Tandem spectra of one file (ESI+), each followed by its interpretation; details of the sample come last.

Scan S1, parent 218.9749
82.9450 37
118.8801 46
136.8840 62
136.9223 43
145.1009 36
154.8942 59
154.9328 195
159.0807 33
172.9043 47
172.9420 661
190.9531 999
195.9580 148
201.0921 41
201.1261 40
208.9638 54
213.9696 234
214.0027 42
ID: Reads as inorganic or metal-containing ion. tR 46 s.

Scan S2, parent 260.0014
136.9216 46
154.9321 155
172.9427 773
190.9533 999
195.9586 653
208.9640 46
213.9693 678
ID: Reads as inorganic or metal-containing ion. tR 47 s.

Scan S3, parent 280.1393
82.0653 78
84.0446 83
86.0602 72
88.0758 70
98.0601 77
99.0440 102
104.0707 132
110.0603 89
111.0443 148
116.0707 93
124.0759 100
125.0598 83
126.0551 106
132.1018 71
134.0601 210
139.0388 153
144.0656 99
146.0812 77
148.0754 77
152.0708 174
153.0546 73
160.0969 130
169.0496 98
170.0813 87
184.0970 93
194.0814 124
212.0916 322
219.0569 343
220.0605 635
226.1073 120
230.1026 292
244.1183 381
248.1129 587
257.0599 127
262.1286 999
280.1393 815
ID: Ion C11H22NO7+, likely [M+H]+ of C11H21NO7; structure open. tR 52 s.
Annotated peaks: m/z 82.0653 C5H8N+ loss of C6H14O7; m/z 84.0446 C4H6NO+ loss of C7H16O6; m/z 86.0602 C4H8NO+ loss of C7H14O6; m/z 88.0758 C4H10NO+ loss of C7H12O6; m/z 98.0601 C5H8NO+ loss of C6H14O6; m/z 99.0440 C5H7O2+ loss of C6H15NO5; m/z 104.0707 C4H10NO2+ loss of C7H12O5; m/z 110.0603 C6H8NO+ loss of C5H14O6; m/z 111.0443 C6H7O2+ loss of C5H15NO5; m/z 116.0707 C5H10NO2+ loss of C6H12O5; m/z 124.0759 C7H10NO+ loss of C4H12O6; m/z 125.0598 C7H9O2+ loss of C4H13NO5; m/z 126.0551 C6H8NO2+ loss of C5H14O5; m/z 132.1018 C6H14NO2+ loss of C5H8O5; m/z 134.0601 C8H8NO+ loss of C3H14O6; m/z 139.0388 C7H7O3+ loss of C4H15NO4; m/z 144.0656 C6H10NO3+ loss of C5H12O4; m/z 146.0812 C6H12NO3+ loss of C5H10O4; m/z 148.0754 C9H10NO+ loss of C2H12O6; m/z 152.0708 C8H10NO2+ loss of C3H12O5; m/z 153.0546 C8H9O3+ loss of C3H13NO4; m/z 160.0969 C7H14NO3+ loss of C4H8O4; m/z 169.0496 C8H9O4+ loss of C3H13NO3; m/z 170.0813 C8H12NO3+ loss of C3H10O4; m/z 184.0970 C9H14NO3+ loss of C2H8O4; m/z 194.0814 C10H12NO3+ loss of CH10O4; m/z 212.0916 C10H14NO4+ loss of CH8O3; m/z 226.1073 C11H16NO4+ loss of 3 H2O; m/z 230.1026 C10H16NO5+ loss of CH6O2; m/z 244.1183 C11H18NO5+ loss of 2 H2O; m/z 248.1129 C10H18NO6+ loss of CH4O; m/z 262.1286 C11H20NO6+ loss of H2O; m/z 280.1393 C11H22NO7+ precursor

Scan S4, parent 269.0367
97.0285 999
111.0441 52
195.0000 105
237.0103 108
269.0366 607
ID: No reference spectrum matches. Tentative formulas, best first: C16H10ClO2+, score 0.17. Neutral losses: CH4O to 237.0103. tR 52 s.

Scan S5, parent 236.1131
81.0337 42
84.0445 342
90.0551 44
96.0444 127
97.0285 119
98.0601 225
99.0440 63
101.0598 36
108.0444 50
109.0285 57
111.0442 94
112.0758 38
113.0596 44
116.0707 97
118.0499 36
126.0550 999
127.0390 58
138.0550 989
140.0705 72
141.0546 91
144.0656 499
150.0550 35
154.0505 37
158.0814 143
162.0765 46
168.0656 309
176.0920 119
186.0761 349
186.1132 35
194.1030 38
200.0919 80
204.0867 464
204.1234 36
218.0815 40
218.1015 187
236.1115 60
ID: Likely Methyl 2-acetamido-2-deoxy-glucopyranoside, COC1OC(CO)C(O)C(O)C1NC(C)=O or a close isomer (C9H17NO6, [M+H]+). tR 53 s.
Annotated peaks: m/z 81.0337 C5H5O+ loss of C4H13NO5; m/z 84.0445 C4H6NO+ loss of C5H12O5; m/z 90.0551 C3H8NO2+ loss of C6H10O4; m/z 96.0444 C5H6NO+ loss of C4H12O5; m/z 97.0285 C5H5O2+ loss of C4H13NO4; m/z 98.0601 C5H8NO+ loss of C4H10O5; m/z 99.0440 C5H7O2+ loss of C4H11NO4; m/z 108.0444 C6H6NO+ loss of C3H12O5; m/z 109.0285 C6H5O2+ loss of C3H13NO4; m/z 111.0442 C6H7O2+ loss of C3H11NO4; m/z 113.0596 C6H9O2+ loss of C3H9NO4; m/z 116.0707 C5H10NO2+ loss of C4H8O4; m/z 126.0550 C6H8NO2+ loss of C3H10O4; m/z 127.0390 C6H7O3+ loss of C3H11NO3; m/z 138.0550 C7H8NO2+ loss of C2H10O4; m/z 140.0705 C7H10NO2+ loss of C2H8O4; m/z 141.0546 C7H9O3+ loss of C2H9NO3; m/z 144.0656 C6H10NO3+ loss of C3H8O3; m/z 158.0814 C7H12NO3+ loss of C2H6O3; m/z 162.0765 C6H12NO4+ loss of C3H6O2; m/z 168.0656 C8H10NO3+ loss of CH8O3; m/z 176.0920 C7H14NO4+ loss of C2H4O2; m/z 186.0761 C8H12NO4+ loss of CH6O2; m/z 200.0919 C9H14NO4+ loss of 2 H2O; m/z 204.0867 C8H14NO5+ loss of CH4O; m/z 218.1015 C9H16NO5+ loss of H2O; m/z 236.1115 C9H18NO6+ precursor

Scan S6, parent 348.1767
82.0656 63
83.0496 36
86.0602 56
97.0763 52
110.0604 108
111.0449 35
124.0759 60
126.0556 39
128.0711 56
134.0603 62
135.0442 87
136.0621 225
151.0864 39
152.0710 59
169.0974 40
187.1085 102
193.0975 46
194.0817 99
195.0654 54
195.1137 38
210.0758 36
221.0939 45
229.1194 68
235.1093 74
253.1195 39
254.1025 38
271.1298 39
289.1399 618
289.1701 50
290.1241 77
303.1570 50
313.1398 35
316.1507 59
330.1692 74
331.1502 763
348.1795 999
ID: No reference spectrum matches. Tentative formulas, best first: C14H26N3O7+, score 0.84; C15H30N3O2S2+, score 0.15. Top candidate: [M+H]+ of C14H25N3O7. Assuming C14H26N3O7+: main product ions: 331.1502 C14H23N2O7+, 316.1507 C13H22N3O6+, 313.1398 C14H21N2O6+, 290.1241 C12H20NO7+, 289.1399 C12H21N2O6+, 271.1298 C12H19N2O5+, 254.1025 C12H16NO5+, 195.1137 C10H15N2O2+, 187.1085 C8H15N2O3+, 169.0974 C8H13N2O2+, 152.0710 C8H10NO2+, 151.0864 C8H11N2O+, 135.0442 C8H7O2+, 134.0603 C8H8NO+, 128.0711 C6H10NO2+, 126.0556 C6H8NO2+, 124.0759 C7H10NO+, 111.0449 C6H7O2+, 110.0604 C6H8NO+, 97.0763 C5H9N2+, 86.0602 C4H8NO+, 83.0496 C5H7O+, 82.0656 C5H8N+. Neutral losses: NH3 to 331.1502. tR 55 s.

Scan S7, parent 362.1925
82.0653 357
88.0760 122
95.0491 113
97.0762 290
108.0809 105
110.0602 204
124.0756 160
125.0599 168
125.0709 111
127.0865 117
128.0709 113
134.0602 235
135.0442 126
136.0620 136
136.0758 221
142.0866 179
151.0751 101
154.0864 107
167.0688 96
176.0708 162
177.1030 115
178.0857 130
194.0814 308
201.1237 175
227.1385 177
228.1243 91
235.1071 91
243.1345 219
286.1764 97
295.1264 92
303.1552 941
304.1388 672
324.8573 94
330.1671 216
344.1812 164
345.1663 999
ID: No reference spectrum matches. Tentative formulas, best first: C15H28N3O7+, score 0.87. Top candidate: [M+H]+ of C15H27N3O7. Assuming C15H28N3O7+: peaks explained: 345.1663 C15H25N2O7+, 344.1812 C15H26N3O6+, 304.1388 C13H22NO7+, 303.1552 C13H23N2O6+, 286.1764 C13H24N3O4+, 243.1345 C11H19N2O4+, 235.1071 C12H15N2O3+, 227.1385 C11H19N2O3+, 201.1237 C9H17N2O3+, 194.0814 C10H12NO3+, 178.0857 C10H12NO2+, 177.1030 C10H13N2O+, 176.0708 C10H10NO2+, 154.0864 C8H12NO2+, 151.0751 C9H11O2+, 142.0866 C7H12NO2+, 136.0758 C8H10NO+, 135.0442 C8H7O2+, 134.0602 C8H8NO+, 128.0709 C6H10NO2+, 127.0865 C6H11N2O+, 125.0709 C6H9N2O+, 125.0599 C7H9O2+, 124.0756 C7H10NO+, 110.0602 C6H8NO+, 108.0809 C7H10N+, 97.0762 C5H9N2+, 95.0491 C6H7O+, 88.0760 C4H10NO+, 82.0653 C5H8N+. Neutral losses: NH3 to 345.1663, H2O to 344.1812, CH4O to 330.1671. tR 57 s.

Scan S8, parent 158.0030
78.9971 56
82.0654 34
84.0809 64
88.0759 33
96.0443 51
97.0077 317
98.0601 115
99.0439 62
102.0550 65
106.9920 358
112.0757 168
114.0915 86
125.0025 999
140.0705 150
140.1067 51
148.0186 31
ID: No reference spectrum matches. Formula: undetermined. tR 57 s.

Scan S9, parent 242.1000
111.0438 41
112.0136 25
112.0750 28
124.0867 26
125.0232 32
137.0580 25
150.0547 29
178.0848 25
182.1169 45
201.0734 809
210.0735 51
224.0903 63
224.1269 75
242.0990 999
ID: Ion formula probably C9H17NNaO5+. This scan alone may not settle the call. tR 58 s.
Annotated peaks: m/z 111.0438 C6H7O2+ loss of C3H10NNaO3; m/z 201.0734 C7H14NaO5+ loss of C2H3N; m/z 210.0735 C8H13NNaO4+ loss of CH4O; m/z 224.0903 C9H15NNaO4+ loss of H2O; m/z 242.0990 C9H17NNaO5+ precursor

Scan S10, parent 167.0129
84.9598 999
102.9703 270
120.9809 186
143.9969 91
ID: Reads as inorganic or metal-containing ion. tR 61 s.

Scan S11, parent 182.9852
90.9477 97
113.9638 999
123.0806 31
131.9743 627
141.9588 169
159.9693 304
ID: Reads as inorganic or metal-containing ion. This scan alone may not settle the call. tR 77 s.

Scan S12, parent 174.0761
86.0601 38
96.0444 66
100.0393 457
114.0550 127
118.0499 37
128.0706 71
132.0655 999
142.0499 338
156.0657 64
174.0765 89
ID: Ion C7H12NO4+, likely [M+H]+ of C7H11NO4; structure open. tR 84 s.
Annotated peaks: m/z 96.0444 C5H6NO+ loss of C2H6O3; m/z 100.0393 C4H6NO2+ loss of C3H6O2; m/z 114.0550 C5H8NO2+ loss of C2H4O2; m/z 128.0706 C6H10NO2+ loss of CH2O2; m/z 132.0655 C5H10NO3+ loss of C2H2O; m/z 142.0499 C6H8NO3+ loss of CH4O; m/z 156.0657 C7H10NO3+ loss of H2O; m/z 174.0765 C7H12NO4+ precursor

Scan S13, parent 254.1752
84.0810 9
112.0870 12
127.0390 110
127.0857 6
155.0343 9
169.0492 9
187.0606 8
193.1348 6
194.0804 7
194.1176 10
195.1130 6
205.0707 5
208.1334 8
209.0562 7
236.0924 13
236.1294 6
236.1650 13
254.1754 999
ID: Ion formula probably C14H24NO3+. tR 93 s.
Annotated peaks: m/z 84.0810 C5H10N+ loss of C9H14O3; m/z 127.0390 C6H7O3+ loss of C8H17N; m/z 194.1176 C11H16NO2+ loss of C3H8O; m/z 208.1334 C12H18NO2+ loss of C2H6O; m/z 236.1650 C14H22NO2+ loss of H2O; m/z 254.1754 C14H24NO3+ precursor

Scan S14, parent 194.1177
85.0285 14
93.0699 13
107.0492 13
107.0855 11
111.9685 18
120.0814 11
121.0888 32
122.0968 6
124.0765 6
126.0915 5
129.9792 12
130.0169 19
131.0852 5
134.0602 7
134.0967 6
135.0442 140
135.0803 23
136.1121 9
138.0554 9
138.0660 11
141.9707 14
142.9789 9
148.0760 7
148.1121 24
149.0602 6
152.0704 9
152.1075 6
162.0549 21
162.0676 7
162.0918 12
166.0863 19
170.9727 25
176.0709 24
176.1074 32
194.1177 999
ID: Ion C11H16NO2+, likely [M+H]+ of C11H15NO2; structure open. tR 102 s.
Annotated peaks: m/z 85.0285 C4H5O2+ loss of C7H11N; m/z 93.0699 C7H9+ loss of C4H7NO2; m/z 107.0492 C7H7O+ loss of C4H9NO; m/z 107.0855 C8H11+ loss of C3H5NO2; m/z 120.0814 C8H10N+ loss of C3H6O2; m/z 121.0888 C8H11N+•; m/z 122.0968 C8H12N+ loss of C3H4O2; m/z 124.0765 C7H10NO+ loss of C4H6O; m/z 134.0602 C8H8NO+ loss of C3H8O; m/z 134.0967 C9H12N+ loss of C2H4O2; m/z 135.0442 C8H7O2+ loss of C3H9N; m/z 135.0803 C9H11O+ loss of C2H5NO; m/z 136.1121 C9H14N+ loss of C2H2O2; m/z 138.0554 C7H8NO2+ loss of C4H8; m/z 148.0760 C9H10NO+ loss of C2H6O; m/z 148.1121 C10H14N+ loss of CH2O2; m/z 149.0602 C9H9O2+ loss of C2H7N; m/z 152.0704 C8H10NO2+ loss of C3H6; m/z 152.1075 C9H14NO+ loss of C2H2O; m/z 162.0918 C10H12NO+ loss of CH4O; m/z 166.0863 C9H12NO2+ loss of C2H4; m/z 176.1074 C11H14NO+ loss of H2O; m/z 194.1177 C11H16NO2+ precursor

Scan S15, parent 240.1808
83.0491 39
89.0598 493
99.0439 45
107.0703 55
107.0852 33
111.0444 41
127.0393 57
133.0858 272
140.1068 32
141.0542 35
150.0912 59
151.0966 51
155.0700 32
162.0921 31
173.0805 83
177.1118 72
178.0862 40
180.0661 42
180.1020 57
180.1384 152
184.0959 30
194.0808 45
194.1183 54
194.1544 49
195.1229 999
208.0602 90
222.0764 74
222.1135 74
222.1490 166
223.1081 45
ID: Ion C10H26NO5+, likely [M+NH4]+ of C10H22O5; structure open. This scan alone may not settle the call. tR 108 s.
Annotated peaks: m/z 89.0598 C4H9O2+ loss of C6H17NO3; m/z 99.0439 C5H7O2+ loss of C5H19NO3; m/z 107.0703 C4H11O3+ loss of C6H15NO2; m/z 111.0444 C6H7O2+ loss of C4H19NO3; m/z 151.0966 C6H15O4+ loss of C4H11NO; m/z 177.1118 C8H17O4+ loss of C2H9NO; m/z 195.1229 C8H19O5+ loss of C2H7N

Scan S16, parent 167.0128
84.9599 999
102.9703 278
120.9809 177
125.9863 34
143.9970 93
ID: Reads as inorganic or metal-containing ion. tR 109 s.

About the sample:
Source given for the study: environmental samples
MS platform: Q Exactive
Run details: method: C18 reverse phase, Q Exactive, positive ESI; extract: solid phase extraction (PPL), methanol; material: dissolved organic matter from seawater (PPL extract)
Study: Lab ETNP 2017 and 2018
Accession: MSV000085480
